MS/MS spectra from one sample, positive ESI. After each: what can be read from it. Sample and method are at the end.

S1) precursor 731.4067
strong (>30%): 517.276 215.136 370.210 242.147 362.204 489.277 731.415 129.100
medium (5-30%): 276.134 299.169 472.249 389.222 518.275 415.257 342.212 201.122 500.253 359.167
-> Ion C35H55N8O9+, likely [M+H]+ of C35H54N8O9; structure open. A better scan would help confirm this. RT = 4.1 min.
Peaks: 370.210 C21H28N3O3+ | 201.122 C9H17N2O3+

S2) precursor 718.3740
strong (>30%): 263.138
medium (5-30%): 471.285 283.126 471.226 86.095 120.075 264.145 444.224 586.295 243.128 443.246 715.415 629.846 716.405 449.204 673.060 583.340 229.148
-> Ion C34H52N7O10+, likely [M+H]+ of C34H51N7O10; structure open. A better scan would help confirm this. RT = 4.1 min.
Peaks: 263.138 C14H19N2O3+ | 243.128 C6H19N4O6+ | 86.095 C5H12N+

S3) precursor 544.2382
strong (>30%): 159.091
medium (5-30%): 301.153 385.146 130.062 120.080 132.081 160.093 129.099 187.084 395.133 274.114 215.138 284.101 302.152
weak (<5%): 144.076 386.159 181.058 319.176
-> Ion C26H34N5O8+, likely [M+H]+ of C26H33N5O8; structure open. RT = 4.1 min.
Peaks: 386.159 C21H24NO6+ | 385.146 C19H21N4O5+ | 301.153 C17H21N2O3+ | 284.101 C15H14N3O3+ | 215.138 C10H19N2O3+ | 159.091 C10H11N2+ | 144.076 C5H10N3O2+ | 132.081 C9H10N+ | 120.080 C8H10N+

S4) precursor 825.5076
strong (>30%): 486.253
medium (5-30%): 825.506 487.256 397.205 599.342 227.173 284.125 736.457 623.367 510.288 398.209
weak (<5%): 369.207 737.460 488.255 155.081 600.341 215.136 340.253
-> Ion formula probably C39H69N8O11+. RT = 4.2 min.
Peaks: 825.506 precursor | 736.457 C36H62N7O9+

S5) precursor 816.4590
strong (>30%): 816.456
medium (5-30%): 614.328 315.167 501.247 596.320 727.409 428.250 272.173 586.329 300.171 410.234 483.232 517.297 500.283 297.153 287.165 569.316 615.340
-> Ion formula probably C39H62N9O10+. RT = 4.2 min.
Peaks: 816.456 precursor | 727.409 C36H55N8O8+ | 287.165 C7H23N6O6+ | 272.173 C16H22N3O+

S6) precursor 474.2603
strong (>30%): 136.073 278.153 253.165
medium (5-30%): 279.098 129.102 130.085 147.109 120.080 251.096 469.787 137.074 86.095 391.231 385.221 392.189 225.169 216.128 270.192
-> Fragments with one fitting formula: 120.080 C8H10N+, 86.095 C5H12N+. RT = 4.2 min

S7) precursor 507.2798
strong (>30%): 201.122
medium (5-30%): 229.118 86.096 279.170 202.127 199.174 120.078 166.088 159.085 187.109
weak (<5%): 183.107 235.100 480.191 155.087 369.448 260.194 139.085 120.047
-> [M+H]+ of C25H38N4O7; a weak lead is CC(C)CC(NC(=O)C(NC(=O)C(N)CCC(=O)O)C(C)C)C(=O)NC(Cc1ccccc1)C(=O)O or something close to it. Likely class: Polypeptides. RT = 4.2 min.
Peaks: 260.194 C12H26N3O3+ | 229.118 C10H17N2O4+ | 201.122 C9H17N2O3+ | 183.107 C4H15N4O4+ | 139.085 C7H11N2O+ | 86.096 C5H12N+

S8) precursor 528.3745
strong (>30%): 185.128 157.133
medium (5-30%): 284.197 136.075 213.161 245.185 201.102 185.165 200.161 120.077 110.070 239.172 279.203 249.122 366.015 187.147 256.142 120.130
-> Ion formula probably C26H50N5O6+. A better scan would help confirm this. RT = 4.2 min.
Peaks: 256.142 C15H18N3O+ | 249.122 C13H17N2O3+ | 245.185 C12H25N2O3+ | 213.161 C16H21+ | 201.102 C12H13N2O+ | 187.147 C14H19+ | 185.165 C10H21N2O+ | 185.128 C9H17N2O2+ | 157.133 C8H17N2O+ | 136.075 C8H10NO+ | 120.077 C3H10N3O2+ | 110.070 C5H8N3+
Structure candidates for C26H49N5O6 [M+H]+, most likely first: 0.07 CC(C)CC(N)C(=O)NC(C(=O)NC(C)C(=O)NC(CC(C)C)C(=O)NC(CC(C)C)C(=O)O)C(C)C | 0.03 CCC(C)C(NC(=O)C(NC(=O)C(CC(C)C)NC(=O)C(N)CC(C)C)C(C)C)C(=O)NC(C)C(=O)O | 0.03 CCC(C)C(N)C(=O)NC(C(=O)NC(C)C(=O)NC(CC(C)C)C(=O)NC(C(=O)O)C(C)CC)C(C)C (in silico) | 0.87 none of these

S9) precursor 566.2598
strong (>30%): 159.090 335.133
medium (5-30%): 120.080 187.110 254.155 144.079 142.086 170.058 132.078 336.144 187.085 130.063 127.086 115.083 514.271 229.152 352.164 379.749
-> Ion formula probably C29H36N5O7+. RT = 4.3 min.
Peaks: 352.164 C20H22N3O3+ | 335.133 C15H19N4O5+ | 229.152 C11H21N2O3+ | 187.110 C13H15O+ | 187.085 C11H11N2O+ | 170.058 C11H8NO+ | 159.090 C10H11N2+ | 144.079 C10H10N+ | 142.086 C7H12NO2+ | 130.063 C9H8N+ | 127.086 C6H11N2O+ | 120.080 C8H10N+
Structure candidates for C29H35N5O7 [M+H]+, most likely first: 0.13 CC(C)C(NC(=O)C(Cc1c[nH]c2ccccc12)NC(=O)C(N)Cc1ccccc1)C(=O)NC(CC(=O)O)C(=O)O | 0.04 CC(C)C(NC(=O)C(N)CC(=O)O)C(=O)NC(Cc1c[nH]c2ccccc12)C(=O)NC(Cc1ccccc1)C(=O)O (in silico) | 0.83 none of these

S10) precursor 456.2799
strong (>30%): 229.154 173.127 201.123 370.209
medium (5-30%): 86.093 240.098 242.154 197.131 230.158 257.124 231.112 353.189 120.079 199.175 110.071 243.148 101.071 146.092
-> Fragments with one fitting formula: 101.071 C4H9N2O+. RT = 4.3 min

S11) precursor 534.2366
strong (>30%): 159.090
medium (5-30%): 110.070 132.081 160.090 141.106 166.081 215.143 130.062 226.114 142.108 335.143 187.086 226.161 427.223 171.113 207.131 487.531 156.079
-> Ion C28H32N5O6+, likely [M+H]+ of C28H31N5O6; structure open. A better scan would help confirm this. RT = 4.4 min.
Peaks: 335.143 C25H19O+ | 215.143 C15H19O+ | 187.086 C11H11N2O+ | 166.081 C4H12N3O4+ | 159.090 C10H11N2+ | 156.079 C11H10N+ | 142.108 C5H12N5+ | 132.081 C9H10N+ | 110.070 C5H8N3+
Structure candidates for C28H31N5O6 [M+H]+, most likely first: 0.12 CC(NC(=O)C1CCC(=O)N1)C(=O)NC(Cc1c[nH]c2ccccc12)C(=O)NC(Cc1ccccc1)C(=O)O (in silico) | 0.88 none of these

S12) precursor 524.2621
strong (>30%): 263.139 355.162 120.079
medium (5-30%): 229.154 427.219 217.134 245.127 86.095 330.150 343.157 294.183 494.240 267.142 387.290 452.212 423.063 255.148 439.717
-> Ion formula probably C30H38NO7+. A better scan would help confirm this. RT = 4.4 min.
Peaks: 330.150 C15H24NO7+ | 294.183 C20H24NO+ | 267.142 C11H23O7+ | 263.139 C19H19O+ | 120.079 C8H10N+ | 86.095 C5H12N+
Structure candidates for C30H37NO7 [M+H]+, most likely first: 0.24 Curtachalasin G, C=C1C(O)C2=CC3CC(C)C(O)(C(C)=O)C(O)C3C(OC(C)=O)C23C(=O)NC(Cc2ccccc2)C3C1C | 0.76 none of these

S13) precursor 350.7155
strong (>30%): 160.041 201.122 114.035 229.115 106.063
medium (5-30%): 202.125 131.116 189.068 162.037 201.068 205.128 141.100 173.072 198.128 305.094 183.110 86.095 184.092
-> Fragments with one fitting formula: 86.095 C5H12N+. RT = 4.4 min

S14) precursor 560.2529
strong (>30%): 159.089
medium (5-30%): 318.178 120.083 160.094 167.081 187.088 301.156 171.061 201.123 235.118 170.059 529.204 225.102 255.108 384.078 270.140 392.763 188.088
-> Ion formula probably C27H38N5O6S+. A better scan would help confirm this. RT = 4.5 min.
Peaks: 529.204 C26H33N4O6S+ | 318.178 C17H24N3O3+ | 270.140 C7H20N5O6+ | 201.123 C9H17N2O3+ | 187.088 C8H15N2OS+ | 171.061 C3H11N2O6+ | 167.081 C8H11N2O2+ | 159.089 C10H11N2+ | 120.083 C5H14NS+

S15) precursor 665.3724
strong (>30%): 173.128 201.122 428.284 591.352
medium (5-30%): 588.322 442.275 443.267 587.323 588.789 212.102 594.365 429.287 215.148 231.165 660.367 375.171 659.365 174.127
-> Neutral losses: C6H6 to 587.323. Fragments with one fitting formula: 174.127 C12H16N+. RT = 4.6 min

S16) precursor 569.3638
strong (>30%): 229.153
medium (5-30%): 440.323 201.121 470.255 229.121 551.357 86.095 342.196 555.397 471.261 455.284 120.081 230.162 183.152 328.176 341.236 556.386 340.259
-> Ion formula probably C27H49N6O7+. RT = 4.6 min.
Peaks: 470.255 C21H36N5O7+ | 455.284 C22H39N4O6+ | 342.196 C11H28N5O7+ | 341.236 C13H33N4O6+ | 328.176 C16H26NO6+ | 230.162 C14H20N3+ | 229.153 C11H21N2O3+ | 229.121 C15H17O2+ | 120.081 C8H10N+ | 86.095 C5H12N+

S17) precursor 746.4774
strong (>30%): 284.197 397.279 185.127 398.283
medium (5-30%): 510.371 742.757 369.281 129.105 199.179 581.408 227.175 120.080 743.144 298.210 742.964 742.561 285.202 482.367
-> Ion formula probably C38H64N7O8+. RT = 4.7 min.
Peaks: 298.210 C15H28N3O3+ | 227.175 C12H23N2O2+ | 199.179 C11H23N2O+ | 185.127 C9H17N2O2+ | 120.080 C8H10N+
Structure candidates for C38H63N7O8 [M+H]+, most likely first: 0.14 CCC(C)C(NC(=O)C(CC(C)C)NC(=O)C(NC(=O)C(CC(C)C)NC(=O)C(C)N)C(C)C)C(=O)NC(C)C(=O)NC(Cc1ccccc1)C(=O)O | 0.86 none of these

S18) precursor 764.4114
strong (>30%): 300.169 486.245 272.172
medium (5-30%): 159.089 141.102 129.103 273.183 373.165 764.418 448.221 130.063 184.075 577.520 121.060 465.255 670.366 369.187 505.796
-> Ion formula probably C43H54N7O6+. RT = 5.3 min.
Peaks: 300.169 C17H22N3O2+ | 273.183 C18H25O2+ | 141.102 C7H13N2O+ | 130.063 C9H8N+ | 121.060 C3H9N2O3+
Structure candidates for C43H53N7O6 [M+H]+, most likely first: 0.11 CC(C)CC(NC(=O)C(CC(C)C)NC(=O)C(Cc1c[nH]c2ccccc12)NC(=O)C(Cc1ccccc1)NC(=O)C(N)Cc1c[nH]c2ccccc12)C(=O)O | 0.11 CCC(C)C(NC(=O)C(N)Cc1c[nH]c2ccccc12)C(=O)NC(Cc1c[nH]c2ccccc12)C(=O)NC(CC(C)C)C(=O)NC(Cc1ccccc1)C(=O)O (in silico) | 0.03 CCC(C)C(NC(=O)C(N)Cc1ccccc1)C(=O)NC(CC(C)C)C(=O)NC(Cc1c[nH]c2ccccc12)C(=O)NC(Cc1c[nH]c2ccccc12)C(=O)O (in silico) | 0.75 none of these

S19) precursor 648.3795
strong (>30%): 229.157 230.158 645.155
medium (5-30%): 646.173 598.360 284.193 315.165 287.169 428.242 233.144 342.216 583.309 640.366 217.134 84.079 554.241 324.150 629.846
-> Fragments with one fitting formula: 84.079 C5H10N+. RT = 5.3 min

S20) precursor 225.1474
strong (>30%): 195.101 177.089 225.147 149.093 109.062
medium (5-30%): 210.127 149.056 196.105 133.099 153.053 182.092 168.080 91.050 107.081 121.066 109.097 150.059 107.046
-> Ion formula probably C13H21O3+. RT = 5.3 min

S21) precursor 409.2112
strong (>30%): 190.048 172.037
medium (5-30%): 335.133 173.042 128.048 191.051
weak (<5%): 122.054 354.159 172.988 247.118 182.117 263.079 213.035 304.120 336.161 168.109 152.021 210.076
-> Ion formula probably C24H29N2O4+. A better scan would help confirm this. RT = 5.6 min.
Peaks: 190.048 C10H8NO3+ | 172.037 C10H6NO2+ | 128.048 C9H6N+

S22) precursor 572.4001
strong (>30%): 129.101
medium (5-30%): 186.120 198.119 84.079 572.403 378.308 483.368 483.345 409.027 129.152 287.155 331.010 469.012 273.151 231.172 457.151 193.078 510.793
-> Ion formula probably C28H54N5O7+. A better scan would help confirm this. RT = 5.7 min.
Peaks: 572.403 precursor | 483.368 C22H51N4O7+ | 378.308 C22H40N3O2+ | 287.155 C8H23N4O7+ | 231.172 C16H23O+ | 129.101 C6H13N2O+ | 84.079 C5H10N+

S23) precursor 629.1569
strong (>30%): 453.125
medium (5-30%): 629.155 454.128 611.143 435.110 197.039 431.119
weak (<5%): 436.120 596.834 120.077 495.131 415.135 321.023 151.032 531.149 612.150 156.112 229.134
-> Neutral losses: H2O to 611.143, C6H8O6 to 453.125. RT = 5.8 min

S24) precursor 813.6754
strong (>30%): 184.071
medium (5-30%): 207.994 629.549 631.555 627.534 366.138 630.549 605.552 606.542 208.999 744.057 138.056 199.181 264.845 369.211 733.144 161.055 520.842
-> Probably SM 42:2;O2, C47H93N2O6P, as [M+H]+. A better scan would help confirm this. RT = 5.8 min.
Peaks: 369.211 C15H34N2O6P+

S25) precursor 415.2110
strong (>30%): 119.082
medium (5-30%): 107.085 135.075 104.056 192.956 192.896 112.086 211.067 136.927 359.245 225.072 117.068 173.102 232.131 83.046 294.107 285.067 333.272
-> Ion formula probably C22H32NaO6+. RT = 5.9 min.
Peaks: 107.085 C8H11+ | 83.046 C3H8NaO+

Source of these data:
Organism or sample type: Homo sapiens
Instrument: maXis
This injection: material: sputum; method: Bruker maXis Impact II, C18 reversed-phase LC-MS/MS; extract: ethyl acetate and methanol; clinical group: cystic fibrosis
Data set: Longitudinal CF Sputum Samples
Accession: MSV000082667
